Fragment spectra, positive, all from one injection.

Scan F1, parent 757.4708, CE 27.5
  57.0344 <2%> C3H5O+
  57.0707 <2%> C4H9+
  61.0293 <5%> C2H5O2+
  67.0550 <2%> C5H7+
  69.0342 <2%> C4H5O+
  71.0863 <2%> C5H11+
  73.0291 <3%> C3H5O2+
  81.0342 <4%> C5H5O+
  81.0706 <3%> C6H9+
  83.0861 <1%> C6H11+
  85.0291 <4%> C4H5O2+
  91.0395 <3%> C3H7O3+
  91.0546 <2%> C7H7+
  95.0860 <2%> C7H11+
  97.0289 <3%> C5H5O2+
  101.0238 <2%> C4H5O3+
  243.0837 <3%> C9H16NaO6+
  283.1510 <4%> C13H24NaO5+
  313.2729 <1%> C19H37O3+
  497.3093 <7%> C25H46NaO8+
  501.2303 <12%> C22H38NaO11+
  757.4703 <100%> precursor
Likely formula C38H70O13 ([M+Na]+, ion C38H70NaO13+). Estimated probability 0.87.

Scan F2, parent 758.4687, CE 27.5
  55.0551 <20%> C4H7+
  67.0551 <71%> C5H7+
  69.0707 <32%> C5H9+
  79.0549 <45%> C6H7+
  81.0705 <100%> C6H9+
  83.0862 <20%> C6H11+
  91.0548 <34%> C7H7+
  93.0705 <73%> C7H9+
  95.0860 <31%> C7H11+
  97.0653 <21%> C6H9O+
  105.0703 <28%> C8H9+
  107.0859 <40%> C8H11+
  121.1014 <23%> C9H13+
  133.1013 <22%> C10H13+
  149.1326 <31%> C11H17+
  159.1169 <20%> C12H15+
  269.1746 <79%> C15H25O4+
  275.2005 <26%> C18H27O2+
  349.2376 <19%> C21H33O4+
  449.2892 <23%> C26H41O6+
  463.3055 <91%> C27H43O6+
  543.3678 <45%>
Best ion formula, uncertain: C39H68NO13+. Estimated probability 0.59.

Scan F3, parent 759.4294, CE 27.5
  61.0294 <3%> C2H5O2+
  67.0551 <5%> C5H7+
  69.0343 <2%> C4H5O+
  73.0292 <2%> C3H5O2+
  79.0551 <5%> C6H7+
  81.0706 <7%> C6H9+
  85.0293 <2%> C4H5O2+
  91.0396 <2%> C3H7O3+
  91.0548 <3%> C7H7+
  93.0707 <6%> C7H9+
  95.0496 <3%> C6H7O+
  95.0862 <4%> C7H11+
  97.0289 <4%> C5H5O2+
  99.0814 <3%> C6H11O+
  105.0705 <4%> C8H9+
  119.0861 <2%> C9H11+
  171.1174 <2%> C13H15+
  179.1436 <2%> C12H19O+
  317.2103 <4%> C20H29O3+
  465.2101 <11%> C22H34NaO9+
  535.2897 <7%>
  759.4290 <100%> precursor
Best ion formula, uncertain: C40H64NaO12+. Estimated probability 0.63.

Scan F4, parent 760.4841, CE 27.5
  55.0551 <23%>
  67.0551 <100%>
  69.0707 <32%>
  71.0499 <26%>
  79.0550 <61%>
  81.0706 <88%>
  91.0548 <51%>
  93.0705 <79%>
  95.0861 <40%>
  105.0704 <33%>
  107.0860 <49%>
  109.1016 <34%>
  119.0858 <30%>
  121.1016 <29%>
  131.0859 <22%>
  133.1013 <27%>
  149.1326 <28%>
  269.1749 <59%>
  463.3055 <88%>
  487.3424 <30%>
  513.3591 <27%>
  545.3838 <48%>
Fragments with one fitting formula: 149.1326 C11H17+, 133.1013 C10H13+, 131.0859 C10H11+, 121.1016 C9H13+, 119.0858 C9H11+, 109.1016 C8H13+, 107.0860 C8H11+, 105.0704 C8H9+, 95.0861 C7H11+, 91.0548 C7H7+. Possible markers: 91.0548 (benzyl or tropylium).

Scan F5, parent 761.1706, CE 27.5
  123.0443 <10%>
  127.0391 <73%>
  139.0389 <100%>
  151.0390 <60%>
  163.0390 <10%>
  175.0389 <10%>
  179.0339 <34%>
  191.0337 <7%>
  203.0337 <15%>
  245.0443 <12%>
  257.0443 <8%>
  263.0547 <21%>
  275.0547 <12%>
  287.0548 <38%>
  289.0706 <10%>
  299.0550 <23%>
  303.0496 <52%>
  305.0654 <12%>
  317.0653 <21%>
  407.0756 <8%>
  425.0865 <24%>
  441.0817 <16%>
Fragments with one fitting formula: 139.0389 C7H7O3+, 127.0391 C6H7O3+, 123.0443 C7H7O2+.

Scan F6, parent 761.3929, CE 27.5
  61.0293 <3%> C2H5O2+
  67.0550 <3%> C5H7+
  69.0343 <3%> C4H5O+
  73.0291 <3%> C3H5O2+
  79.0551 <3%> C6H7+
  81.0343 <5%> C5H5O+
  81.0705 <3%> C6H9+
  83.0863 <2%> C6H11+
  85.0290 <4%> C4H5O2+
  91.0396 <2%> C3H7O3+
  91.0548 <3%> C7H7+
  93.0707 <2%> C7H9+
  95.0498 <2%> C6H7O+
  97.0287 <3%> C5H5O2+
  105.0703 <3%> C8H9+
  119.0862 <2%> C9H11+
  131.0862 <2%> C10H11+
  149.0963 <4%> C10H13O+
  243.0846 <3%> C9H16NaO6+
  283.1521 <6%> C13H24NaO5+
  501.2308 <30%> C22H38NaO11+
  761.3925 <100%> precursor
Likely formula C35H62O16 ([M+Na]+, ion C35H62NaO16+). Estimated probability 0.75.

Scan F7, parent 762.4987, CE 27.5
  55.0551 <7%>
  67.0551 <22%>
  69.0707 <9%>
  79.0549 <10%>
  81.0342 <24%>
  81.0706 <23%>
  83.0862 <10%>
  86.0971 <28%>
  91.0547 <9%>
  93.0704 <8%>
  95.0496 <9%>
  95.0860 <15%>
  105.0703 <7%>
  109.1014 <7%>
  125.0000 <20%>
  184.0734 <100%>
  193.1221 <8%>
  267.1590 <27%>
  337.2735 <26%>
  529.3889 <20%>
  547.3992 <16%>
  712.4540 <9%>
Fragments with one fitting formula: 109.1014 C8H13+, 105.0703 C8H9+, 95.0860 C7H11+, 95.0496 C6H7O+, 93.0704 C7H9+, 91.0547 C7H7+.

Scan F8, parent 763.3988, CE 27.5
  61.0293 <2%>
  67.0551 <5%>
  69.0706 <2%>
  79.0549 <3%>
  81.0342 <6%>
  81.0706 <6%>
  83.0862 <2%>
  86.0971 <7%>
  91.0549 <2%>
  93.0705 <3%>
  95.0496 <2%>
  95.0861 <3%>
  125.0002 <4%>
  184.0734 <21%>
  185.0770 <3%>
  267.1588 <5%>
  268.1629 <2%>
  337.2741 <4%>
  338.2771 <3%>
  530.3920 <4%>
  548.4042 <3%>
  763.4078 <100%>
Fragments with one fitting formula: 95.0496 C6H7O+.

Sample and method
Species named by the depositors: Ardisia japonica
MS platform: Q Exactive
Data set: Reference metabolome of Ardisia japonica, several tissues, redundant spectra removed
